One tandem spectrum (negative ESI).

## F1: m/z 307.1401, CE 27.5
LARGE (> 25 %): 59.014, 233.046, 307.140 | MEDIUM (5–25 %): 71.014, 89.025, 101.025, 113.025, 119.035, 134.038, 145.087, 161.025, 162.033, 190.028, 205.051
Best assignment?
Ion C13H23O8-, likely [M-H]- of C13H24O8; structure open. Confidence 0.85.
Peak formulas, by exact mass: 59.014: C2H3O2-; 71.014: C3H3O2-; 89.025: C3H5O3-; 101.025: C4H5O3-; 113.025: C5H5O3-; 119.035: C4H7O4-; 134.038: C8H6O2-•; 145.087: C7H13O3-; 161.025: C9H5O3-; 162.033: C9H6O3-•; 205.051: C11H9O4-; 307.140: C13H23O8- precursor
Possible structures for C13H24O8 [M-H]- (probability): CC1CC(OC2OC(CO)C(O)C(O)C2O)C(O)C(C)O1 20%; CC1CC(O)C(O)C(COC2CC(O)C(O)C(CO)O2)O1 7%; other 73%
